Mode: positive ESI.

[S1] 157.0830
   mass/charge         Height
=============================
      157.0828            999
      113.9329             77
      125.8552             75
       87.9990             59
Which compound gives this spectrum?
Ion formula C6H14NaO3+; adduct and structure open. This ion alone may not settle the call. Elutes at 740 s.

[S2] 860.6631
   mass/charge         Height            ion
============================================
       89.0600            999      C4H9O2+
      133.0859            263     C6H13O3+
       71.0860            109       C5H11+
       87.0443             98      C4H7O2+
      117.0911             74     C6H13O2+
      660.4211             63
       69.0705             51        C5H9+
       86.9365             50
       85.1014             50       C6H13+
       96.8577             45
Annotation?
[M+NH4]+ of C44H90O14; a weak lead is CCCCCCCCCCCCCCCCCCOCCOCCOCCOCCOCCOCCOCCOCCOCCOCCOCCOCCOCCO or something close to it. Likely class: Organooxygen compounds. Elutes at 759 s.
Structure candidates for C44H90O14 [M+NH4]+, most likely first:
CCCCCCCCCCCCCCCCCCOCCOCCOCCOCCOCCOCCOCCOCCOCCOCCOCCOCCOCCO, p=57%
not listed, p=43%

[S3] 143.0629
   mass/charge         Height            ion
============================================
      143.0631            999 C6H11N2S+ precursor
       69.0452            572      C3H5N2+
       75.0266            199       C3H7S+
      129.8236             52
       64.0207             44       CH6NS+
       56.0437             38
What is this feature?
C6H11N2S+; most likely C6H10N2S as [M+H]+. No structure assigned. Elutes at 756 s.

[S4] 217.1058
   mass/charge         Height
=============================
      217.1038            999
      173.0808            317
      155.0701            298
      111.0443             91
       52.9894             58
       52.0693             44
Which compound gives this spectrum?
Ranked ion formulas (unconfirmed): C10H17O5+ (score 0.62, explains 76%). If right, neutral C10H16O5, [M+H]+. Assuming C10H17O5+: assigned ions: 173.0808 C8H13O4+, 155.0701 C8H11O3+, 111.0443 C6H7O2+. Elutes at 748 s.

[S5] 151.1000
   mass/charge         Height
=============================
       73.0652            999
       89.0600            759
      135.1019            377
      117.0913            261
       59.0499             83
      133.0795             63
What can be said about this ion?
Unassigned. Elutes at 762 s.

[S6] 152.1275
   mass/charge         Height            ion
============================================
       73.0652            999 C4H9O+ (*CCOCC)
       89.0600            435      C4H9O2+
      135.1012            322     C6H15O3+
       59.0498            103       C3H7O+
      117.0905             62     C6H13O2+
      136.9324             47
What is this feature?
Likely 2-(2-Ethoxyethoxy)ethanol, CCOCCOCCO (C6H14O3, [M+NH4]+). Elutes at 732 s.
Structure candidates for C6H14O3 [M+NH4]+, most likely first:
2-(2-Ethoxyethoxy)ethanol, CCOCCOCCO, p=81%
not listed, p=19%

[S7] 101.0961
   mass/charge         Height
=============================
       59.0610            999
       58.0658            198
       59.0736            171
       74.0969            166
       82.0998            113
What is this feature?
Low-mass fragments fit 59.0610 C2H7N2+, 58.0658 C3H8N+. Elutes at 723 s.

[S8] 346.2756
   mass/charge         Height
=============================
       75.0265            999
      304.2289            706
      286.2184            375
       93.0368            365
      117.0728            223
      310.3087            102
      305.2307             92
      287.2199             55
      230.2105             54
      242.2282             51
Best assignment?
Losses from the precursor: C3H6 to 304.2289. Ranked ion formulas (unconfirmed): C19H40NO2S+ (score 0.24, explains 74%). Elutes at 741 s.

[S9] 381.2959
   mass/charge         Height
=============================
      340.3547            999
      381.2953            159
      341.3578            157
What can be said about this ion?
Ion formula C21H42NaO4+; adduct and structure open. This ion alone may not settle the call. Much of the strong signal is not assigned to this ion. Elutes at 743 s.

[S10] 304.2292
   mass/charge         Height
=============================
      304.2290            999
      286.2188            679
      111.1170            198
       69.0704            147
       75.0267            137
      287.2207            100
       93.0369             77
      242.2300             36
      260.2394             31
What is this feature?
Losses from the precursor: H2O to 286.2188. Ranked ion formulas (unconfirmed): C16H34NO2S+ (score 0.52, explains 70%). If right, neutral C16H33NO2S, [M+H]+. Assuming C16H34NO2S+: fragment formulas: 286.2188 C16H32NOS+, 260.2394 C15H34NS+, 111.1170 C8H15+, 93.0369 C3H9OS+, 75.0267 C3H7S+, 69.0704 C5H9+. Elutes at 763 s.

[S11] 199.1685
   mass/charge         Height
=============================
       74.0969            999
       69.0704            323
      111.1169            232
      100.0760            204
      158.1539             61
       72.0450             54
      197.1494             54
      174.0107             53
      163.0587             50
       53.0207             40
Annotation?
Ion formula C12H23O2+; adduct and structure open. This scan alone may not settle the call. Much of the strong signal is not assigned to this ion. Elutes at 736 s.

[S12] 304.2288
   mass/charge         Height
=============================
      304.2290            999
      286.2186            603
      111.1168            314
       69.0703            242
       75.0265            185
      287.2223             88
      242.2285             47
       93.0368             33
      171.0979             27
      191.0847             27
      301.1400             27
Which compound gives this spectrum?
Losses from the precursor: H2O to 286.2186. Low-mass fragments fit 111.1168 C8H15+, 69.0703 C5H9+. Ranked ion formulas (unconfirmed): C16H34NO2S+ (score 0.41, explains 61%). Elutes at 731 s.

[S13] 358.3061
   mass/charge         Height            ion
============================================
      358.3065            999 C22H41NNaO+ precursor
       95.0858            406       C7H11+
       81.0704            134        C6H9+
       57.0704            133        C4H9+
       71.0860            124       C5H11+
       85.1017            115       C6H13+
      341.3040            101
       67.0546             95        C5H7+
      109.1014             72       C8H13+
      331.3235             71
       97.1017             68       C7H13+
       83.0859             64       C6H11+
      129.8453             62
       93.0707             59        C7H9+
       50.9961             55
Which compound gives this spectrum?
Best ion formula, uncertain: C22H41NNaO+. This ion alone may not settle the call. Elutes at 752 s.

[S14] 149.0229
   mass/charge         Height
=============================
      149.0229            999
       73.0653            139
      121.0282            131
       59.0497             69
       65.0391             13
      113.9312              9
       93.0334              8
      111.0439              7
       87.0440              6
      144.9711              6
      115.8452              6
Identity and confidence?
Ion formula C8H5O3+; adduct and structure open. Elutes at 735 s.

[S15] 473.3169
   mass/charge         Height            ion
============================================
      361.1915            999   C21H30O3P+
      305.1284            248   C17H22O3P+
      362.1945            133
      433.3078             78
      417.2563             70   C25H38O3P+
Annotation?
C29H46O3P+; most likely C29H45O3P as [M+H]+. No structure assigned. Likely class: Benzene and substituted derivatives. Elutes at 747 s.
Structure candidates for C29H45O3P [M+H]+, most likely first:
bis(2,4-ditert-butylphenyl) methyl phosphite, COP(Oc1ccc(C(C)(C)C)cc1C(C)(C)C)Oc1ccc(C(C)(C)C)cc1C(C)(C)C, p=30%
CC(C)(C)c1ccc(OP(C)(=O)Oc2ccc(C(C)(C)C)cc2C(C)(C)C)c(C(C)(C)C)c1, p=16%
not listed, p=54%

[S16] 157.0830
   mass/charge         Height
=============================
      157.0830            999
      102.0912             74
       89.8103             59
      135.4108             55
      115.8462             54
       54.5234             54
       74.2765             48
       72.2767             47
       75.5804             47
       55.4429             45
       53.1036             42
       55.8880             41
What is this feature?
Ion formula C6H14NaO3+; adduct and structure open. This ion alone may not settle the call. Elutes at 729 s.

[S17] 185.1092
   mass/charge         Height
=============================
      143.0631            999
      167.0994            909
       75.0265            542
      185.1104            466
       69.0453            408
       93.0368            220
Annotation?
Losses from the precursor: H2O to 167.0994, C3H6 to 143.0631. Elutes at 752 s.

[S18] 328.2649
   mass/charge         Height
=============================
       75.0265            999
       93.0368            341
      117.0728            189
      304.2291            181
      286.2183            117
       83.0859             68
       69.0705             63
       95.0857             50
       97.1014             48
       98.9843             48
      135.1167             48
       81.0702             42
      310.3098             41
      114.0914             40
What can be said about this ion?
Losses from the precursor: C3H6 to 286.2183. Low-mass fragments fit 83.0859 C6H11+, 69.0705 C5H9+. Ranked ion formulas (unconfirmed): C19H38NOS+ (score 0.27, explains 70%). Elutes at 743 s.

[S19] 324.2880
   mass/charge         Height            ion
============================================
       81.0702            999        C6H9+
       95.0856            908       C7H11+
       67.0547            786        C5H7+
      109.1011            487       C8H13+
      284.2931            259
      123.1165            246       C9H15+
      121.1010            175       C9H13+
       93.0700            134        C7H9+
      137.1324            122      C10H17+
      135.1165            119      C10H15+
      149.1321            110      C11H17+
       79.0545            108        C6H7+
      173.1322            107      C13H17+
      187.1475            102
      159.1163            101      C12H15+
      131.0850            100      C10H11+
      243.2111             96      C18H27+
      133.1007             92      C10H13+
      145.1008             89      C11H13+
       69.0702             54        C5H9+
      107.0856             49       C8H11+
      163.1473             43      C12H19+
What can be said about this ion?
C20H38NO2+; most likely C20H34O2 as [M+NH4]+. No structure assigned. Likely class: Fatty Acyls. Elutes at 745 s.

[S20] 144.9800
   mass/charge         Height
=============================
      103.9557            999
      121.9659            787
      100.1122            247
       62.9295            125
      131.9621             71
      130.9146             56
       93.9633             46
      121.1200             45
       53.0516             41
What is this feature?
Likely inorganic or metal-containing ion. Elutes at 762 s.

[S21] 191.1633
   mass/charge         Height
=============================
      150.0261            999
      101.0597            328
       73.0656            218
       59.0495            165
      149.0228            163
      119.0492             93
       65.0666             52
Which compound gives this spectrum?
Best ion formula, uncertain: C10H23O3+. Much of the strong signal is not assigned to this ion. Elutes at 739 s.

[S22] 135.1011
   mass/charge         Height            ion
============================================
       73.0653            999 C4H9O+ (*CCOCC)
       89.0599            178      C4H9O2+
What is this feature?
Likely 2-(2-Ethoxyethoxy)ethanol, CCOCCOCCO (C6H14O3, [M+H]+). Likely class: Organooxygen compounds. Elutes at 747 s.
Structure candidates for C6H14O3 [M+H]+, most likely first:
2-(2-Ethoxyethoxy)ethanol, CCOCCOCCO, p=80%
not listed, p=20%

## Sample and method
Listed for the study as a whole: Bacteria, Fungi
Mass spectrometer: Q Exactive Plus
This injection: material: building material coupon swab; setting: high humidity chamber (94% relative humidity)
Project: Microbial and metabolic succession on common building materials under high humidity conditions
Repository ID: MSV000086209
